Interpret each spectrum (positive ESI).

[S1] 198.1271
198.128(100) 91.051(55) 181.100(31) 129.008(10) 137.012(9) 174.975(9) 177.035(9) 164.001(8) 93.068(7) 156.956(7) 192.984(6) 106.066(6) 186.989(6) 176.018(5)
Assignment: Main product ions: 181.100 C14H13+, 106.066 C7H8N+, 93.068 C7H9+. Ion formula C14H16N+; adduct and structure open. It comes off at 157 s.

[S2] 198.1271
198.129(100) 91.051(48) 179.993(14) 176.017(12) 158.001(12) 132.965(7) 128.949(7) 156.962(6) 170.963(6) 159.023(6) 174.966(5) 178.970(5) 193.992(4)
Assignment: Ion formula C14H16N+; adduct and structure open. A better scan would help confirm this. It comes off at 158 s.

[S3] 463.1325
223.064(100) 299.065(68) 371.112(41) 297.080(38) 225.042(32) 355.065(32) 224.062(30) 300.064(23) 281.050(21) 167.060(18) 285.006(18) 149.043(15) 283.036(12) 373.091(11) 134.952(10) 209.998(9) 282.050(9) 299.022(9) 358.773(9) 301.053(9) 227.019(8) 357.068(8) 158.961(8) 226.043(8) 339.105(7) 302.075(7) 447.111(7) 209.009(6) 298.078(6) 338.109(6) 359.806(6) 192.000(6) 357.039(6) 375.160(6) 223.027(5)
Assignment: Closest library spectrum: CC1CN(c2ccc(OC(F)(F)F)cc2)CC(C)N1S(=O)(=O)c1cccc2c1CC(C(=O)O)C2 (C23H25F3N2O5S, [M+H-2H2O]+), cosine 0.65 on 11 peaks; too weak to name it. Formula: undetermined. It comes off at 304 s.

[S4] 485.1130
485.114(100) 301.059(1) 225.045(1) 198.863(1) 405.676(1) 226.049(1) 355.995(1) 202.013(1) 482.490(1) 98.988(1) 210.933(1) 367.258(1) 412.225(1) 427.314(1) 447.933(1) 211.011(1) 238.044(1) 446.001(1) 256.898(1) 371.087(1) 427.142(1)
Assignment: Ion formula probably C23H21F3N2NaO3S+. Another ion of the same compound would help confirm this. It comes off at 305 s.

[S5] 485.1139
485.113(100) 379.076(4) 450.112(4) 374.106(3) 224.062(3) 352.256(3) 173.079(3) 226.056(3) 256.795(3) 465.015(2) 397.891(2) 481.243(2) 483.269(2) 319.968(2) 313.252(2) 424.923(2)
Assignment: Ion formula probably C23H21F3N2NaO3S+. Another ion of the same compound would help confirm this. It comes off at 306 s.

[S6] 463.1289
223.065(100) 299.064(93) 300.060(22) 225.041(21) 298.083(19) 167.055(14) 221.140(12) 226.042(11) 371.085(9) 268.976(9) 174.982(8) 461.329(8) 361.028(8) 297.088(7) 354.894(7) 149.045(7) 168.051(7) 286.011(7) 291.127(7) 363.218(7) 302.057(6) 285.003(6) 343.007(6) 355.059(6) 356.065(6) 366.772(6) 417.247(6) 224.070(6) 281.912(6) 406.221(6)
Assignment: Ion formula probably C23H22F3N2O3S+. It comes off at 306 s.

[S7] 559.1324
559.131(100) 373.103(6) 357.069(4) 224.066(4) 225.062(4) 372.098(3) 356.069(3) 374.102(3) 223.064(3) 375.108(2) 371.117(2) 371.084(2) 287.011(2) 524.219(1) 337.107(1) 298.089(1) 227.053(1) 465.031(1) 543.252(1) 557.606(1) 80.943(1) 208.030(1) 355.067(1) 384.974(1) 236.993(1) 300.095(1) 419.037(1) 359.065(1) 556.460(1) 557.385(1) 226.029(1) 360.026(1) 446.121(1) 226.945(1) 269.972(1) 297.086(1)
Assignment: Ion formula probably C23H21F6N6O2S+. It comes off at 326 s.
Chance of each structure for C23H20F6N6O2S [M+H]+: Cc1cc(C)nc(NS(=O)(=O)c2ccc(N3C(N)=C(C#N)C(C(F)(F)F)(C(F)(F)F)C4=C3CCC4)cc2)n1 0.21 | other 0.79

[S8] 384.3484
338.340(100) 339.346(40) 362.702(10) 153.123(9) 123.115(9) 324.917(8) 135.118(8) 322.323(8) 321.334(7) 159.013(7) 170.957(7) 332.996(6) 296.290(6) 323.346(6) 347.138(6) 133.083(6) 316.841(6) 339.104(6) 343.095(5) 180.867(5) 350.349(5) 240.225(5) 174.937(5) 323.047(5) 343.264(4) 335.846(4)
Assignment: Fragments: 338.340 C22H44NO+, 135.118 C10H15+, 123.115 C9H15+. Ion formula probably C23H46NO3+. It comes off at 328 s.

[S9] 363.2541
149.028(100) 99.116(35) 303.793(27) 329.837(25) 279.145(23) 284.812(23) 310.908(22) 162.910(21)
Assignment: Ion formula probably C22H35O4+. A better scan would help confirm this. Much of the strong signal is not assigned to this ion. It comes off at 337 s.

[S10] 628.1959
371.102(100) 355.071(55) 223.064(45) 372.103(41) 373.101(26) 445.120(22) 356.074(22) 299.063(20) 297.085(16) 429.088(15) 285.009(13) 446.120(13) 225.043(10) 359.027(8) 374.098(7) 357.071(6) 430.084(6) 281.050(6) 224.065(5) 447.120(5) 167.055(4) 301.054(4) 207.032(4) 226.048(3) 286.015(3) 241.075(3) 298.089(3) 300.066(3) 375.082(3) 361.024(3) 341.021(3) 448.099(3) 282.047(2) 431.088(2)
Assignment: Reads as siloxane background ion. It comes off at 344 s.

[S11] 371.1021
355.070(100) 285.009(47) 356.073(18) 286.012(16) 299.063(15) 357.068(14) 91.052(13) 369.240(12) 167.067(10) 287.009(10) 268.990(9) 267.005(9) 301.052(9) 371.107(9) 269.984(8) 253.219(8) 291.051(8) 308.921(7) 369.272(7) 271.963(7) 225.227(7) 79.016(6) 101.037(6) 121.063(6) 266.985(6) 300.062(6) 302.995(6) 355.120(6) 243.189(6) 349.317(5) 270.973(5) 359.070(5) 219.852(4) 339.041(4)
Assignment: Reads as siloxane background ion. It comes off at 344 s.

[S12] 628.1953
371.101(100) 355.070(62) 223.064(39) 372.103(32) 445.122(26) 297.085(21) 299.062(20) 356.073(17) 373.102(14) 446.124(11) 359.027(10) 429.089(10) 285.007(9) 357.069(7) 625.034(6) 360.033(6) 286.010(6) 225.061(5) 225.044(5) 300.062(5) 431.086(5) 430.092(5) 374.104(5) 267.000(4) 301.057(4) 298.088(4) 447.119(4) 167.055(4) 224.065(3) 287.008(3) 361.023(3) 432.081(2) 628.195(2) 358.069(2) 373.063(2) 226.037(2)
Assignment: Reads as siloxane background ion. It comes off at 345 s.

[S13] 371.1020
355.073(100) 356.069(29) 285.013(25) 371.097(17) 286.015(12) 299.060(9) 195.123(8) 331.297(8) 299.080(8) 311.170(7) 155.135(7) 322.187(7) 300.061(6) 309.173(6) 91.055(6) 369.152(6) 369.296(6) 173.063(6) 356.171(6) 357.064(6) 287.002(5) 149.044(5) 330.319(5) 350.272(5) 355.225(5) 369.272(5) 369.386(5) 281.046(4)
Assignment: Reads as siloxane background ion. It comes off at 345 s.

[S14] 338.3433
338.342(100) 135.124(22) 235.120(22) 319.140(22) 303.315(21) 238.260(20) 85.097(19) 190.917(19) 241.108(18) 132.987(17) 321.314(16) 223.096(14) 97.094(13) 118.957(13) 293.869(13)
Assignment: Ion formula C22H44NO+; adduct and structure open. A better scan would help confirm this. It comes off at 354 s.

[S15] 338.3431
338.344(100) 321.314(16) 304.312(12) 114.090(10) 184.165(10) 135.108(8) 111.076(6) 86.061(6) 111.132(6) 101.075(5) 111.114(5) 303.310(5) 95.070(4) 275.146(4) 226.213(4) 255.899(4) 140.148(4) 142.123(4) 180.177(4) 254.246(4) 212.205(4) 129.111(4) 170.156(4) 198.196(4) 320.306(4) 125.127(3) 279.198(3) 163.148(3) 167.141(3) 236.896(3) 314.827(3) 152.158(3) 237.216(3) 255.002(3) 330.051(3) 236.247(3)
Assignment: Main product ions: 321.314 C22H41O+, 226.213 C14H28NO+, 114.090 C6H12NO+, 86.061 C4H8NO+. Ion formula probably C22H44NO+. It comes off at 356 s.

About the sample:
Instrument: maXis
Run details: run type: blank
Study: DrugMetabolism
